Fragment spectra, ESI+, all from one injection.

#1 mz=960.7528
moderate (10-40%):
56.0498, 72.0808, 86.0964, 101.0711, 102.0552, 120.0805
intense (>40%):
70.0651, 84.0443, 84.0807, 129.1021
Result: Small ions: 102.0552 C4H8NO2+, 101.0711 C4H9N2O+, 86.0964 C5H12N+, 84.0807 C5H10N+, 84.0443 C4H6NO+, 72.0808 C4H10N+, 70.0651 C4H8N+, 56.0498 C3H6N+. Commonly read as 86.0964 (leucine or isoleucine immonium), 84.0807 (lysine or pipecolate immonium), 84.0443 (glutamate or glutamine fragment), though other structures fit. Formula: undetermined. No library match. It comes off at 4.0 min.

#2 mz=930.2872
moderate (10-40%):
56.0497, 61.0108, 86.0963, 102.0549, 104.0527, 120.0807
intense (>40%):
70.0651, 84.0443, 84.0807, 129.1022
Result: Small ions: 102.0549 C4H8NO2+, 86.0963 C5H12N+, 84.0807 C5H10N+, 84.0443 C4H6NO+, 70.0651 C4H8N+, 56.0497 C3H6N+. Commonly read as 86.0963 (leucine or isoleucine immonium), 84.0807 (lysine or pipecolate immonium), 84.0443 (glutamate or glutamine fragment), though other structures fit. Formula: undetermined. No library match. It comes off at 4.1 min.

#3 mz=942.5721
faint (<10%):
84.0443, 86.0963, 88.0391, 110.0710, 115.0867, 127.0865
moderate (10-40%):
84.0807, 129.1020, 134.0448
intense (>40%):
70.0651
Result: Small ions: 127.0865 C6H11N2O+, 115.0867 C5H11N2O+, 110.0710 C5H8N3+, 88.0391 C3H6NO2+, 86.0963 C5H12N+, 84.0807 C5H10N+, 84.0443 C4H6NO+, 70.0651 C4H8N+. Commonly read as 84.0807 (lysine or pipecolate immonium), 70.0651 (proline immonium), though other structures fit. Formula: undetermined. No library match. It comes off at 4.1 min.

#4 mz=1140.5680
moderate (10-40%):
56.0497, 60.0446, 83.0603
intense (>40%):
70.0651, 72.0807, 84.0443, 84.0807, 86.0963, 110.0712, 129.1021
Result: Small ions: 110.0712 C5H8N3+, 86.0963 C5H12N+, 84.0807 C5H10N+, 84.0443 C4H6NO+, 83.0603 C4H7N2+, 72.0807 C4H10N+, 70.0651 C4H8N+, 60.0446 C2H6NO+, 56.0497 C3H6N+. Commonly read as 110.0712 (histidine immonium), 86.0963 (leucine or isoleucine immonium), 84.0807 (lysine or pipecolate immonium), though other structures fit. Formula: undetermined. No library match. It comes off at 4.1 min.

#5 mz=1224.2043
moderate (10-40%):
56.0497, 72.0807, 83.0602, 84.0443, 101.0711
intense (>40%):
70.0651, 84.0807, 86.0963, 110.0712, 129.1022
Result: Small ions: 110.0712 C5H8N3+, 101.0711 C4H9N2O+, 86.0963 C5H12N+, 84.0807 C5H10N+, 84.0443 C4H6NO+, 83.0602 C4H7N2+, 72.0807 C4H10N+, 70.0651 C4H8N+, 56.0497 C3H6N+. Commonly read as 110.0712 (histidine immonium), 86.0963 (leucine or isoleucine immonium), 84.0807 (lysine or pipecolate immonium), though other structures fit. Formula: undetermined. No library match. It comes off at 4.1 min.

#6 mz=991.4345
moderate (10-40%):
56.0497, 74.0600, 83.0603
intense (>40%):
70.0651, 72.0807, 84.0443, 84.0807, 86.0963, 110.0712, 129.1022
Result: Small ions: 110.0712 C5H8N3+, 86.0963 C5H12N+, 84.0807 C5H10N+, 84.0443 C4H6NO+, 83.0603 C4H7N2+, 74.0600 C3H8NO+, 72.0807 C4H10N+, 70.0651 C4H8N+, 56.0497 C3H6N+. Commonly read as 110.0712 (histidine immonium), 86.0963 (leucine or isoleucine immonium), 84.0807 (lysine or pipecolate immonium), though other structures fit. Formula: undetermined. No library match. It comes off at 4.1 min.

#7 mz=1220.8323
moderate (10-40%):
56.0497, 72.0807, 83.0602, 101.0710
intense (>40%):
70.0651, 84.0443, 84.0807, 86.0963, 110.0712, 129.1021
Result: Small ions: 110.0712 C5H8N3+, 101.0710 C4H9N2O+, 86.0963 C5H12N+, 84.0807 C5H10N+, 84.0443 C4H6NO+, 83.0602 C4H7N2+, 72.0807 C4H10N+, 70.0651 C4H8N+, 56.0497 C3H6N+. Commonly read as 110.0712 (histidine immonium), 86.0963 (leucine or isoleucine immonium), 84.0807 (lysine or pipecolate immonium), though other structures fit. Formula: undetermined. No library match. It comes off at 4.2 min.

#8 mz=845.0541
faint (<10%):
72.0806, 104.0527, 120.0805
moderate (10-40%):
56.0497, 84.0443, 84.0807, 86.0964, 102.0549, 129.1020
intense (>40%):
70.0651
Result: Small ions: 102.0549 C4H8NO2+, 86.0964 C5H12N+, 84.0807 C5H10N+, 84.0443 C4H6NO+, 72.0806 C4H10N+, 70.0651 C4H8N+, 56.0497 C3H6N+. Commonly read as 86.0964 (leucine or isoleucine immonium), 84.0807 (lysine or pipecolate immonium), 84.0443 (glutamate or glutamine fragment), though other structures fit. Formula: undetermined. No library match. It comes off at 4.3 min.

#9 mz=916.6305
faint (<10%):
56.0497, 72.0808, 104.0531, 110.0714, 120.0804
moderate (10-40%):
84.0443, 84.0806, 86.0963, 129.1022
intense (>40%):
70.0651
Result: Small ions: 110.0714 C5H8N3+, 86.0963 C5H12N+, 84.0806 C5H10N+, 84.0443 C4H6NO+, 72.0808 C4H10N+, 70.0651 C4H8N+, 56.0497 C3H6N+. Commonly read as 86.0963 (leucine or isoleucine immonium), 84.0806 (lysine or pipecolate immonium), 84.0443 (glutamate or glutamine fragment), though other structures fit. Formula: undetermined. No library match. It comes off at 4.3 min.

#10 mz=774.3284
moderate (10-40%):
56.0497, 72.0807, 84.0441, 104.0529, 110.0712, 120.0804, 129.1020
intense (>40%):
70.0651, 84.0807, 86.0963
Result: Small ions: 110.0712 C5H8N3+, 86.0963 C5H12N+, 84.0807 C5H10N+, 84.0441 C4H6NO+, 72.0807 C4H10N+, 70.0651 C4H8N+, 56.0497 C3H6N+. Commonly read as 110.0712 (histidine immonium), 86.0963 (leucine or isoleucine immonium), 84.0807 (lysine or pipecolate immonium), though other structures fit. Formula: undetermined. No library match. It comes off at 4.4 min.

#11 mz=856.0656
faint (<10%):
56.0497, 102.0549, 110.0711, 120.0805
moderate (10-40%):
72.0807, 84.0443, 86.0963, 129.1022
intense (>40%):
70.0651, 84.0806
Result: Small ions: 110.0711 C5H8N3+, 102.0549 C4H8NO2+, 86.0963 C5H12N+, 84.0806 C5H10N+, 84.0443 C4H6NO+, 72.0807 C4H10N+, 70.0651 C4H8N+, 56.0497 C3H6N+. Commonly read as 86.0963 (leucine or isoleucine immonium), 84.0806 (lysine or pipecolate immonium), 84.0443 (glutamate or glutamine fragment), though other structures fit. Formula: undetermined. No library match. It comes off at 4.4 min.

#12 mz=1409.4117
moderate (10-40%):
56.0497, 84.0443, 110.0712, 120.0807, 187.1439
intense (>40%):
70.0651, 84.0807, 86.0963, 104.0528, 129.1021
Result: Small ions: 110.0712 C5H8N3+, 86.0963 C5H12N+, 84.0807 C5H10N+, 84.0443 C4H6NO+, 70.0651 C4H8N+, 56.0497 C3H6N+. Commonly read as 110.0712 (histidine immonium), 86.0963 (leucine or isoleucine immonium), 84.0807 (lysine or pipecolate immonium), though other structures fit. Formula: undetermined. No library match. It comes off at 4.4 min.

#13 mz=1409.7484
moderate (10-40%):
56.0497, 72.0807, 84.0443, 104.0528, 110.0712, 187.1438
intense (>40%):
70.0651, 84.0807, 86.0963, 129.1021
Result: Small ions: 110.0712 C5H8N3+, 86.0963 C5H12N+, 84.0807 C5H10N+, 84.0443 C4H6NO+, 72.0807 C4H10N+, 70.0651 C4H8N+, 56.0497 C3H6N+. Commonly read as 110.0712 (histidine immonium), 86.0963 (leucine or isoleucine immonium), 84.0807 (lysine or pipecolate immonium), though other structures fit. Formula: undetermined. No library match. It comes off at 4.4 min.

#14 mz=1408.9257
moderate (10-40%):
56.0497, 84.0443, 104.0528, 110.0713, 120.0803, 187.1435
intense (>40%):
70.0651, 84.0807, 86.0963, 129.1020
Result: Small ions: 110.0713 C5H8N3+, 86.0963 C5H12N+, 84.0807 C5H10N+, 84.0443 C4H6NO+, 70.0651 C4H8N+, 56.0497 C3H6N+. Commonly read as 110.0713 (histidine immonium), 86.0963 (leucine or isoleucine immonium), 84.0807 (lysine or pipecolate immonium), though other structures fit. Formula: undetermined. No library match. It comes off at 4.4 min.

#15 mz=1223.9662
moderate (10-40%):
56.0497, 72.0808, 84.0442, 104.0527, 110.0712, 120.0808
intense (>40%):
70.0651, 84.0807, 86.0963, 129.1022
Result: Small ions: 110.0712 C5H8N3+, 86.0963 C5H12N+, 84.0807 C5H10N+, 84.0442 C4H6NO+, 72.0808 C4H10N+, 70.0651 C4H8N+, 56.0497 C3H6N+. Commonly read as 110.0712 (histidine immonium), 86.0963 (leucine or isoleucine immonium), 84.0807 (lysine or pipecolate immonium), though other structures fit. Formula: undetermined. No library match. It comes off at 4.4 min.

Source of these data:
Species: Mus musculus
Acquired on: Q Exactive
Run details: genotype: Baat knockout; material: feces; extract: 70% methanol
Title: BAAT knockout mouse metabolome
Tags: Mouse, bile acid, BAAT
Repository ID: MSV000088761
